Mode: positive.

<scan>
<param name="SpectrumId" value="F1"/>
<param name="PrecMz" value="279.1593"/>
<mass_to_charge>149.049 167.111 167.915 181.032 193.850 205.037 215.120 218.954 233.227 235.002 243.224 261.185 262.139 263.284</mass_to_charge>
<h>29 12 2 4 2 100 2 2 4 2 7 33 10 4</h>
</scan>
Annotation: Best ion formula, uncertain: C16H23O4+. This scan alone may not settle the call. Much of the strong signal is not assigned to this ion. Retention 1.2 min.

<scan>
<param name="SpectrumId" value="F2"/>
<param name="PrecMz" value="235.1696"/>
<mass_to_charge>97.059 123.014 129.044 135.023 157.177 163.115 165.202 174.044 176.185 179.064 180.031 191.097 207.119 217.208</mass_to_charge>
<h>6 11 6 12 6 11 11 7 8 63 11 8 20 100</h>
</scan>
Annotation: Best ion formula, uncertain: C15H23O2+. This scan alone may not settle the call. Much of the strong signal is not assigned to this ion. Retention 1.2 min.

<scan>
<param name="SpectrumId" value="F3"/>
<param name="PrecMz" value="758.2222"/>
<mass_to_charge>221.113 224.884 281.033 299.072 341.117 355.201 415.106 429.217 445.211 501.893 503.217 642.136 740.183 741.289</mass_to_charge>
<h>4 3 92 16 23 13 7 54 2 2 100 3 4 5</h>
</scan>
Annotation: Likely siloxane background ion. This scan alone may not settle the call. Retention 1.2 min.

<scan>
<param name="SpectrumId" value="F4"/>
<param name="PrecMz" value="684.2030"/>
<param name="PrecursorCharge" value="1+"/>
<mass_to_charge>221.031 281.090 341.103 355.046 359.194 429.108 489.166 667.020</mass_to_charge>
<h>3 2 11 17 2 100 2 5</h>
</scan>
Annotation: Likely siloxane background ion. This scan alone may not settle the call. Retention 1.3 min.

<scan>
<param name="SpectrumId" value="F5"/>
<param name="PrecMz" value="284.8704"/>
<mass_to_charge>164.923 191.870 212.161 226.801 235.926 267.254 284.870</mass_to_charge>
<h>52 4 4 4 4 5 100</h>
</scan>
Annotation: Likely inorganic or metal-containing ion. Retention 1.3 min.

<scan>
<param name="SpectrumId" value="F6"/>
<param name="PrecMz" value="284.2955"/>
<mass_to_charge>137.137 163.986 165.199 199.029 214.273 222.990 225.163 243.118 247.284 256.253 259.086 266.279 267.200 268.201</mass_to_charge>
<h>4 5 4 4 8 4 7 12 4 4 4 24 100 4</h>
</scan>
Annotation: Best ion formula, uncertain: C18H38NO+. This scan alone may not settle the call. Retention 1.4 min.

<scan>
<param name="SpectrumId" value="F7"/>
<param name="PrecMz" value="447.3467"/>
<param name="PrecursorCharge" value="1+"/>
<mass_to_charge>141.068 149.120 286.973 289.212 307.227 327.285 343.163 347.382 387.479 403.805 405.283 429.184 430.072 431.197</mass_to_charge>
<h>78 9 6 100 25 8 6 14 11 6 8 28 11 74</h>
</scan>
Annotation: Best ion formula, uncertain: C28H47O4+. This scan alone may not settle the call. Much of the strong signal is not assigned to this ion. Retention 1.4 min.

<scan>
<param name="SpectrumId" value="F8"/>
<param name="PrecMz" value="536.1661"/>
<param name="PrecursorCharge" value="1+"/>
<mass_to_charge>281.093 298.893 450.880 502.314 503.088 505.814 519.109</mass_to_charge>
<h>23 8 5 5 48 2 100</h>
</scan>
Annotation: Likely siloxane background ion. This scan alone may not settle the call. Retention 1.5 min.

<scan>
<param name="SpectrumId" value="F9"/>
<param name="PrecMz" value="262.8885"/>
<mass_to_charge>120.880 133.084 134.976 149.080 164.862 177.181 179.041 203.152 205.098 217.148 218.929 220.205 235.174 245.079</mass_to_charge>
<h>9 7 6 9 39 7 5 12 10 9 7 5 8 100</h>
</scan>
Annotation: Likely inorganic or metal-containing ion. This scan alone may not settle the call. Retention 1.6 min.

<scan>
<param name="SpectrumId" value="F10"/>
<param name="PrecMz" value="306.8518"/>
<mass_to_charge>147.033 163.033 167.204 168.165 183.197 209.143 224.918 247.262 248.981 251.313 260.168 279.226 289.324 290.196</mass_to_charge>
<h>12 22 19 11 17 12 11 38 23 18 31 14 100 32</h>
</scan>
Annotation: Likely inorganic or metal-containing ion. This scan alone may not settle the call. Retention 1.6 min.

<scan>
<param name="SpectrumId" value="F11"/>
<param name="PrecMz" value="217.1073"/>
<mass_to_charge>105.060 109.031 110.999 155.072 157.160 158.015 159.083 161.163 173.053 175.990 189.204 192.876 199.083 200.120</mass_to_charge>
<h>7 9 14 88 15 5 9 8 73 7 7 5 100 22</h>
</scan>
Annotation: Best ion formula, uncertain: C10H17O5+. This scan alone may not settle the call. Much of the strong signal is not assigned to this ion. Retention 1.6 min.

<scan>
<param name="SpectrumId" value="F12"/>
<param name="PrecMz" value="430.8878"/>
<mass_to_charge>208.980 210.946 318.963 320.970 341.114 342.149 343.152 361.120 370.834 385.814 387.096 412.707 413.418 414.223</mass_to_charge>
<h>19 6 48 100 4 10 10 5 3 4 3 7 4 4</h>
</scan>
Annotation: Likely inorganic or metal-containing ion. This scan alone may not settle the call. Retention 1.7 min.

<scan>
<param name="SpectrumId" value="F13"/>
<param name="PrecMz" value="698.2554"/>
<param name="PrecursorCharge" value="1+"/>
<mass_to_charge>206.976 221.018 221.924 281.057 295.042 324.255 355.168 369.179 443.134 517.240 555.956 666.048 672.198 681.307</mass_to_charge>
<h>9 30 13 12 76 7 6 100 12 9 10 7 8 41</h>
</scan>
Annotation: Likely siloxane background ion. This scan alone may not settle the call. Retention 1.8 min.

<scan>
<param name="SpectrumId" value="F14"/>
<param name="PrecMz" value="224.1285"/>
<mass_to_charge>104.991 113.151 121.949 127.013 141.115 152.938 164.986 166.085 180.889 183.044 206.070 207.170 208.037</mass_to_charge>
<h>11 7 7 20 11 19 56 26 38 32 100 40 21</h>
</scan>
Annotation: Best ion formula, uncertain: C12H18NO3+. This scan alone may not settle the call. Much of the strong signal is not assigned to this ion. Retention 1.8 min.

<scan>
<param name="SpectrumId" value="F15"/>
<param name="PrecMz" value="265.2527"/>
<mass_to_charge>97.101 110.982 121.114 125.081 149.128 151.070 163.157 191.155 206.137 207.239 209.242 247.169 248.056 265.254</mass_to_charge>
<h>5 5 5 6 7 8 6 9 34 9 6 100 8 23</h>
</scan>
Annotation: Composition C18H33O+; not identified further. This scan alone may not settle the call. Much of the strong signal is not assigned to this ion. Retention 1.8 min.

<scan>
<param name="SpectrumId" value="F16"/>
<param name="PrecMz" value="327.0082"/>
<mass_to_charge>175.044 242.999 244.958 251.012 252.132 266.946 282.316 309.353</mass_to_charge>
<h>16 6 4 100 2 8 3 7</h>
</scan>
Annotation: Composition C9H19Cl3O4P+; not identified further. This scan alone may not settle the call. Retention 1.8 min.

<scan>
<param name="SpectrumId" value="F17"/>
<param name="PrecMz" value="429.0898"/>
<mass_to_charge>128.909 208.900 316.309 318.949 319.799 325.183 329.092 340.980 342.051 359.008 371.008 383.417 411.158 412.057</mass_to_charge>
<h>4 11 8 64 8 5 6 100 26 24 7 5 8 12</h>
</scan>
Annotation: Likely siloxane background ion. This scan alone may not settle the call. Retention 1.9 min.

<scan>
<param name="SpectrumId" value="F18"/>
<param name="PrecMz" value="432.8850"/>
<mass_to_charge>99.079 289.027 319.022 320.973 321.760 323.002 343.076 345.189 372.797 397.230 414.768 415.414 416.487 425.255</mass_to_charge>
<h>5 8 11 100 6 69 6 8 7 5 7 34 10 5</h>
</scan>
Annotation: Likely inorganic or metal-containing ion. This scan alone may not settle the call. Retention 1.9 min.

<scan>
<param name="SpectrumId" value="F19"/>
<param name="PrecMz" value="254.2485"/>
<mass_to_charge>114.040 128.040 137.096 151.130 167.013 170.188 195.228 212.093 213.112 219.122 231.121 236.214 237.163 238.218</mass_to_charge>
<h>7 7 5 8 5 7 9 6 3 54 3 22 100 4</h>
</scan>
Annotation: Best ion formula, uncertain: C16H32NO+. This scan alone may not settle the call. Much of the strong signal is not assigned to this ion. Retention 1.9 min.

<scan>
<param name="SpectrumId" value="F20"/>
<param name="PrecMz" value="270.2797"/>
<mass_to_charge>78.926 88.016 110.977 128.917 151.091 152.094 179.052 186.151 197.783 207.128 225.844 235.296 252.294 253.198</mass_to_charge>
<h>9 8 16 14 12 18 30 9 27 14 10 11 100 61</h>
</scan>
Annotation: Best ion formula, uncertain: C17H36NO+. This scan alone may not settle the call. Retention 2.0 min.

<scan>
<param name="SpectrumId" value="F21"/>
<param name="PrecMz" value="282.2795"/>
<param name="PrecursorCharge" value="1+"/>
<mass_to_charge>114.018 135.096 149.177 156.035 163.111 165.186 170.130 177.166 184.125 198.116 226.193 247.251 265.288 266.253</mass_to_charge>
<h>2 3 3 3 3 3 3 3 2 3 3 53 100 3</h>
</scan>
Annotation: Best ion formula, uncertain: C18H36NO+. This scan alone may not settle the call. Much of the strong signal is not assigned to this ion. Retention 2.1 min.

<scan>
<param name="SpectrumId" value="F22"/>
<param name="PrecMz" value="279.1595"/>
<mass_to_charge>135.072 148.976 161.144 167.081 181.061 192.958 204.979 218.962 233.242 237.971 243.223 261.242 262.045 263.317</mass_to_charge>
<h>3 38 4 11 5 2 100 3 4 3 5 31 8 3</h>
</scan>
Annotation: Best ion formula, uncertain: C16H23O4+. This scan alone may not settle the call. Much of the strong signal is not assigned to this ion. Retention 2.2 min.

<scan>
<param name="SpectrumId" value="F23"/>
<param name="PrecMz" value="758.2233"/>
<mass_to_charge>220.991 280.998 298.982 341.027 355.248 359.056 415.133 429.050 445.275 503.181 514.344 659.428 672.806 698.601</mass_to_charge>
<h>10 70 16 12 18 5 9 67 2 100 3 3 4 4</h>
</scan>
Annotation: Likely siloxane background ion. This scan alone may not settle the call. Retention 2.3 min.

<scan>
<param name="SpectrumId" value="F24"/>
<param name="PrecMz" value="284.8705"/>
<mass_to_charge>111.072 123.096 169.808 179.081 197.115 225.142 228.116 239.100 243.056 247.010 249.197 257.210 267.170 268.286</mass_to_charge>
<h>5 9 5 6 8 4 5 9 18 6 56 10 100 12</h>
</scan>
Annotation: Likely inorganic or metal-containing ion. This scan alone may not settle the call. Retention 2.3 min.

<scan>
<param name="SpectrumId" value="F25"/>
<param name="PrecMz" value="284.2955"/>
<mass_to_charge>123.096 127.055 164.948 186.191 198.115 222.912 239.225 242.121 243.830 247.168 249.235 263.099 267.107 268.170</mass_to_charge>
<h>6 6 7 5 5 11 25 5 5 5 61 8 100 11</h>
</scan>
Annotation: Best ion formula, uncertain: C18H38NO+. This scan alone may not settle the call. Retention 2.4 min.

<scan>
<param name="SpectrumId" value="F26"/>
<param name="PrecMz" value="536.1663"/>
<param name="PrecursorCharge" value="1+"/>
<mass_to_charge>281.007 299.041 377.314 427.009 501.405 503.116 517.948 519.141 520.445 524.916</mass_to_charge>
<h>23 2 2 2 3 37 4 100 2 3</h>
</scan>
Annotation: Likely siloxane background ion. This scan alone may not settle the call. Retention 2.5 min.

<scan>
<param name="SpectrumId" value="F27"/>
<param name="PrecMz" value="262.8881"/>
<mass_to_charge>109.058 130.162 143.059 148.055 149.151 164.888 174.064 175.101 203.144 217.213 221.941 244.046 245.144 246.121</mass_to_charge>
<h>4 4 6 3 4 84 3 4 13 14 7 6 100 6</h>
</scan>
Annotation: Likely inorganic or metal-containing ion. This scan alone may not settle the call. Retention 2.6 min.

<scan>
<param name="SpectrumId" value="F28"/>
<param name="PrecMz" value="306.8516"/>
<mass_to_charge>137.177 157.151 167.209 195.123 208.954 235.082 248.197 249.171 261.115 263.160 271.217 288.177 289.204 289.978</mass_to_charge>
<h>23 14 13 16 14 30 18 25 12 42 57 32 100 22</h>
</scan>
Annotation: Likely inorganic or metal-containing ion. This scan alone may not settle the call. Retention 2.6 min.

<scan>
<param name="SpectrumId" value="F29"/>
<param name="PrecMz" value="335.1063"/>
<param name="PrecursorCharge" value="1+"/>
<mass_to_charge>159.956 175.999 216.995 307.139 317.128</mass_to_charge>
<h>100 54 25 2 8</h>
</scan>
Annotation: Best ion formula, uncertain: C16H19N2O4S+. This scan alone may not settle the call. Retention 2.7 min.
Candidates for C16H18N2O4S [M+H]+, with the chance of each: Penicillin G, CC1(C)SC2C(NC(=O)Cc3ccccc3)C(=O)N2C1C(=O)O: 0.12 | none of these: 0.88
Peak formulas, by exact mass: 159.956 C3N2O4S+•

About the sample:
Species: Homo sapiens
Instrument: LTQ Orbitrap Velos
Preparation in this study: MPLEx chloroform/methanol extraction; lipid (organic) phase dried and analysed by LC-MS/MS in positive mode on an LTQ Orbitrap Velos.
Material: Calu-3 2B4 cells
Treatment: MERS-CoV delta4b mutant infection
Method: lipidomics, positive mode
Time: 3 hours
Data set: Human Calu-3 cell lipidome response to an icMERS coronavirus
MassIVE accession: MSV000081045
